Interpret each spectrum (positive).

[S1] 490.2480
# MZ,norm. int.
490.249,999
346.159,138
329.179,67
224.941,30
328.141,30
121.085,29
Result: Tentative composition C18H37N5NaO9+. This scan alone may not settle the call. Confidence 0.84. RT 614 s.
Possible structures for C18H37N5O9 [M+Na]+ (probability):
- 13% Tobramycin, NCC1OC(OC2C(N)CC(N)C(OC3OC(CO)C(O)C(N)C3O)C2O)C(N)CC1O
- 87% not listed
Fragment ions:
- m/z 329.179 C12H26N4NaO5+
- m/z 346.159 C12H25N3NaO7+
- m/z 490.249 C18H37N5NaO9+ (precursor)

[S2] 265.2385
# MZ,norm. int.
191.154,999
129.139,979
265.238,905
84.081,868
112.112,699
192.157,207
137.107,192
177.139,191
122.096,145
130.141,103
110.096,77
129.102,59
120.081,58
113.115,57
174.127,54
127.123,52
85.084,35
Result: Ion C15H29N4+, likely [M+H]+ of C15H28N4; structure open. Confidence 0.74. RT 453 s.
Possible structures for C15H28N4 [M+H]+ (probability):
- 17% NCCCNCCCCNCCCc1cccnc1 (in silico)
- 83% not listed
Fragment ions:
- m/z 84.081 C5H10N+
- m/z 110.096 C7H12N+
- m/z 112.112 C7H14N+
- m/z 120.081 C8H10N+
- m/z 122.096 C8H12N+
- m/z 127.123 C7H15N2+
- m/z 129.139 C7H17N2+
- m/z 137.107 C8H13N2+
- m/z 177.139 C11H17N2+ (loss of C4H12N2)
- m/z 191.154 C12H19N2+ (loss of C3H10N2)
- m/z 265.238 C15H29N4+ (precursor)

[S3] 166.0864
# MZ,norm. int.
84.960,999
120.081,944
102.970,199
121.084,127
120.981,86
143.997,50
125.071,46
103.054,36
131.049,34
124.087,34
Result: The ion is C9H12NO2+. Some main peaks are unassigned, so the spectrum may be mixed. RT 522 s.

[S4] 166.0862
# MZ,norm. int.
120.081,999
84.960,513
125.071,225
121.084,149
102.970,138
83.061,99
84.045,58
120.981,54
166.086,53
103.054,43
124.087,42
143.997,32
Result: [M+H]+ of C9H11NO2; best candidate, uncertain: Phenylalanine, NC(Cc1ccccc1)C(=O)O. RT 594 s.

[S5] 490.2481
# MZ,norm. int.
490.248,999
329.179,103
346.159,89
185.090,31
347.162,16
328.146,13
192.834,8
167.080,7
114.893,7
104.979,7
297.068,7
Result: [M+Na]+ of C18H37N5O9, probably Tobramycin, NCC1OC(OC2C(N)CC(N)C(OC3OC(CO)C(O)C(N)C3O)C2O)C(N)CC1O. Confidence 0.88. RT 584 s.
Possible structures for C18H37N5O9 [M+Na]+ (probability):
- 88% Tobramycin, NCC1OC(OC2C(N)CC(N)C(OC3OC(CO)C(O)C(N)C3O)C2O)C(N)CC1O
- 12% not listed
Fragment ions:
- m/z 167.080 C6H12N2NaO2+
- m/z 185.090 C6H14N2NaO3+
- m/z 297.068 C7H13N4O9+
- m/z 328.146 C9H22N5O8+
- m/z 329.179 C12H26N4NaO5+
- m/z 346.159 C12H25N3NaO7+
- m/z 490.248 C18H37N5NaO9+ (precursor)

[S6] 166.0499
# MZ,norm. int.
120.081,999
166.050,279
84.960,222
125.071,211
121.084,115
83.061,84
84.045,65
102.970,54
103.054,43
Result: Tentative composition C8H8NO3+. Some main peaks are unassigned, so the spectrum may be mixed. RT 601 s.

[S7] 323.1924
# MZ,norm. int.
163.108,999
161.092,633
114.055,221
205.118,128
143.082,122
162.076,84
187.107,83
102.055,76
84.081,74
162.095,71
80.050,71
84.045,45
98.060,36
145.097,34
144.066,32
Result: [M+H]+ of C12H26N4O6, probably Neamine, NCC1OC(OC2C(N)CC(N)C(O)C2O)C(N)C(O)C1O. Confidence 0.71. RT 533 s.
Possible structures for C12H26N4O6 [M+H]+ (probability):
- 71% Neamine, NCC1OC(OC2C(N)CC(N)C(O)C2O)C(N)C(O)C1O
- 4% NC1CC(N)C(OC2OC(CO)C(O)C(N)C2N)C(O)C1O
- 3% NCC1OC(OC2C(O)C(N)CC(N)C2O)C(N)C(O)C1O
- 22% not listed
Fragment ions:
- m/z 80.050 C5H6N+
- m/z 84.045 C4H6NO+
- m/z 84.081 C5H10N+
- m/z 102.055 C4H8NO2+
- m/z 114.055 C5H8NO2+
- m/z 143.082 C6H11N2O2+
- m/z 161.092 C6H13N2O3+
- m/z 162.076 C6H12NO4+
- m/z 163.108 C6H15N2O3+
- m/z 187.107 C8H15N2O3+
- m/z 205.118 C8H17N2O4+

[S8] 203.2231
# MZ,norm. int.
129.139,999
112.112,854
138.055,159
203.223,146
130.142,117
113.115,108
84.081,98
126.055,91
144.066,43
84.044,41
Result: [M+H]+ of C10H26N4, probably Spermine, NCCCNCCCCNCCCN. Some main peaks are unassigned, so the spectrum may be mixed. RT 526 s.

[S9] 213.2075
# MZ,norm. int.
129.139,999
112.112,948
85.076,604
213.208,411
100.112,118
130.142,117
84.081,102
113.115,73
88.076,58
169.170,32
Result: Ion C11H25N4+, likely [M+H]+ of C11H24N4; structure open. Confidence 0.73. RT 496 s.
Fragment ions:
- m/z 84.081 C5H10N+
- m/z 85.076 C4H9N2+
- m/z 100.112 C6H14N+
- m/z 112.112 C7H14N+
- m/z 129.139 C7H17N2+ (loss of C4H8N2)
- m/z 213.208 C11H25N4+ (precursor)

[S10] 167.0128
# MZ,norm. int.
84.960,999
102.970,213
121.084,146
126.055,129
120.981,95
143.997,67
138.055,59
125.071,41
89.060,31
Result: Reads as inorganic or metal-containing ion. Confidence 0.80. RT 523 s.

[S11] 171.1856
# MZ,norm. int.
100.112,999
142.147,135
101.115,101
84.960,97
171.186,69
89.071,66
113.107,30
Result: Ion C10H23N2+, likely [M+H]+ of C10H22N2; structure open. Confidence 0.75. RT 442 s.
Fragment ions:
- m/z 100.112 C6H14N+ (loss of C4H9N)
- m/z 171.186 C10H23N2+ (precursor)

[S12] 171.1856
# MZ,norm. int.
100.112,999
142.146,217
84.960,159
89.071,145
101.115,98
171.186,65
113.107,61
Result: Ion C10H23N2+, likely [M+H]+ of C10H22N2; structure open. Confidence 0.86. RT 519 s.
Possible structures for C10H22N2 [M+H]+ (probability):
- 12% N,N,N',N'-tetraethylethene-1,2-diamine, CCN(C=CN(CC)CC)CC
- 88% not listed
Fragment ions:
- m/z 100.112 C6H14N+ (loss of C4H9N)
- m/z 113.107 C6H13N2+ (loss of C4H10)
- m/z 171.186 C10H23N2+ (precursor)

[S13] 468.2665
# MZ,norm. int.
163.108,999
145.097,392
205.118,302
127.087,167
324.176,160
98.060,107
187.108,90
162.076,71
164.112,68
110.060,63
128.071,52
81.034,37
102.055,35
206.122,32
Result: [M+H]+ of C18H37N5O9, probably Tobramycin, NCC1OC(OC2C(N)CC(N)C(OC3OC(CO)C(O)C(N)C3O)C2O)C(N)CC1O. Confidence 0.89. RT 604 s.
Possible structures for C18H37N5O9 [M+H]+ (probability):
- 89% Tobramycin, NCC1OC(OC2C(N)CC(N)C(OC3OC(CO)C(O)C(N)C3O)C2O)C(N)CC1O
- 11% not listed
Fragment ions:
- m/z 98.060 C5H8NO+
- m/z 110.060 C6H8NO+
- m/z 127.087 C6H11N2O+
- m/z 128.071 C6H10NO2+
- m/z 145.097 C6H13N2O2+ from *C1OC(CN)C(O)CC1N
- m/z 162.076 C6H12NO4+ from *C1OC(CO)C(O)C(N)C1O
- m/z 163.108 C6H15N2O3+ from *OC1OC(CN)C(O)CC1N
- m/z 187.108 C8H15N2O3+
- m/z 205.118 C8H17N2O4+
- m/z 324.176 C12H26N3O7+ from *OC1C(N)CC(N)C(OC2OC(CO)C(O)C(N)C2O)C1O

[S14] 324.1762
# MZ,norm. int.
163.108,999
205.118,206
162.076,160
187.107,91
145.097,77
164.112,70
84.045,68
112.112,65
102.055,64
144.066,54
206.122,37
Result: Ion C12H26N3O7+, likely [M+H]+ of C12H25N3O7; structure open. Class: Organooxygen compounds. Confidence 0.98. RT 612 s.
Possible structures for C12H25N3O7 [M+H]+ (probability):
- 21% 4-O-(6-Amino-6-deoxy-glucopyranosyl)-2-deoxy-streptamine, NCC1OC(OC2C(N)CC(N)C(O)C2O)C(O)C(O)C1O
- 19% Paromamine, NC1CC(N)C(OC2OC(CO)C(O)C(O)C2N)C(O)C1O
- 18% Tobramycin, fragment AB or degraded, NC1CC(N)C(OC2OC(CO)C(O)C(N)C2O)C(O)C1O
- 42% not listed
Fragment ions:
- m/z 84.045 C4H6NO+
- m/z 102.055 C4H8NO2+
- m/z 112.112 C7H14N+
- m/z 144.066 C6H10NO3+
- m/z 145.097 C6H13N2O2+
- m/z 162.076 C6H12NO4+
- m/z 163.108 C6H15N2O3+
- m/z 187.107 C8H15N2O3+
- m/z 205.118 C8H17N2O4+

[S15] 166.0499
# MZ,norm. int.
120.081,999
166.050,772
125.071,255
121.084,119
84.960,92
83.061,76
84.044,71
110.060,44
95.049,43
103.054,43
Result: Tentative composition C8H8NO3+. Some main peaks are unassigned, so the spectrum may be mixed. RT 631 s.

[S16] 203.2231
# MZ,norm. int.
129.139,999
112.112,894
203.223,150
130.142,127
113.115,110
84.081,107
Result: [M+H]+ of C10H26N4, probably Spermine, NCCCNCCCCNCCCN. RT 617 s.

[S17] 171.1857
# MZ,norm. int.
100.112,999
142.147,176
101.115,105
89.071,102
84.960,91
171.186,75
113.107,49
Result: Ion C10H23N2+, likely [M+H]+ of C10H22N2; structure open. Confidence 0.86. RT 489 s.
Possible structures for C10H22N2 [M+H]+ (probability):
- 12% N,N,N',N'-tetraethylethene-1,2-diamine, CCN(C=CN(CC)CC)CC
- 88% not listed
Fragment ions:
- m/z 100.112 C6H14N+ (loss of C4H9N)
- m/z 113.107 C6H13N2+ (loss of C4H10)
- m/z 171.186 C10H23N2+ (precursor)

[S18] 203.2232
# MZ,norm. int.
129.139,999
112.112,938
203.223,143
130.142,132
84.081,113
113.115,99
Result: [M+H]+ of C10H26N4, probably Spermine, NCCCNCCCCNCCCN. Class: Organonitrogen compounds. Confidence 0.83. RT 556 s.
Possible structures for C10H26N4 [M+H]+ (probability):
- 83% Spermine, NCCCNCCCCNCCCN
- 17% not listed
Fragment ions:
- m/z 84.081 C5H10N+
- m/z 129.139 C7H17N2+ from *CCCCNCCCN
- m/z 203.223 C10H27N4+ (precursor)

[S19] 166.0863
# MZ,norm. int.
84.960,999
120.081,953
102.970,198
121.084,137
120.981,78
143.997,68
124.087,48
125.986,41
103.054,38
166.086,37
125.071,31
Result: The ion is C9H12NO2+. This scan alone may not settle the call. Some main peaks are unassigned, so the spectrum may be mixed. RT 485 s.

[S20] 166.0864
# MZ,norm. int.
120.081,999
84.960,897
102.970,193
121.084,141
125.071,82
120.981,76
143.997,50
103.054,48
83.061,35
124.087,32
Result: The ion is C9H12NO2+. This scan alone may not settle the call. Some main peaks are unassigned, so the spectrum may be mixed. RT 563 s.

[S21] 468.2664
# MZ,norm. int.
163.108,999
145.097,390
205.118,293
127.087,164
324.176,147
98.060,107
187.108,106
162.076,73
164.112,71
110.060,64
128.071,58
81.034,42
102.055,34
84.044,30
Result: [M+H]+ of C18H37N5O9, probably Tobramycin, NCC1OC(OC2C(N)CC(N)C(OC3OC(CO)C(O)C(N)C3O)C2O)C(N)CC1O. Confidence 0.89. RT 540 s.
Possible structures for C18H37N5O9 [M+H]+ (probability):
- 89% Tobramycin, NCC1OC(OC2C(N)CC(N)C(OC3OC(CO)C(O)C(N)C3O)C2O)C(N)CC1O
- 11% not listed
Fragment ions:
- m/z 81.034 C5H5O+
- m/z 98.060 C5H8NO+
- m/z 110.060 C6H8NO+
- m/z 127.087 C6H11N2O+
- m/z 128.071 C6H10NO2+
- m/z 145.097 C6H13N2O2+ from *C1OC(CN)C(O)CC1N
- m/z 162.076 C6H12NO4+ from *C1OC(CO)C(O)C(N)C1O
- m/z 163.108 C6H15N2O3+ from *OC1OC(CN)C(O)CC1N
- m/z 187.108 C8H15N2O3+
- m/z 205.118 C8H17N2O4+
- m/z 324.176 C12H26N3O7+ from *OC1C(N)CC(N)C(OC2OC(CO)C(O)C(N)C2O)C1O

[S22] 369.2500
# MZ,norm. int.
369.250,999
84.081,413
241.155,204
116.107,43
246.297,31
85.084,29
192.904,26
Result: Ion C18H33N4O4+, likely [M+H]+ of C18H32N4O4; structure open. Confidence 0.72. RT 466 s.
Possible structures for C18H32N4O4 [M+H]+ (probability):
- 11% CCOC(=O)C1CCCN1C(=O)C1CCCN1C(=O)C(N)CCCCN (in silico)
- 89% not listed
Fragment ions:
- m/z 84.081 C5H10N+
- m/z 116.107 C6H14NO+
- m/z 241.155 C12H21N2O3+
- m/z 369.250 C18H33N4O4+ (precursor)

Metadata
Source: Homo sapiens
Acquired on: Q Exactive
Preparation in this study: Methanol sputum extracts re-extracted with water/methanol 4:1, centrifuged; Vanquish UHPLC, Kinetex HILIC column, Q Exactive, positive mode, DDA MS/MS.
Material: sputum
Treatment: tobramycin
Extract: methanol, then water/methanol 4:1
Aspergillus reads: present
Clinical group: cystic fibrosis
Method: HILIC positive DDA Q Exactive
Study: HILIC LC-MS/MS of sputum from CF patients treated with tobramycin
Keywords: Cystic fibrosis, HILIC, Sputum
Repository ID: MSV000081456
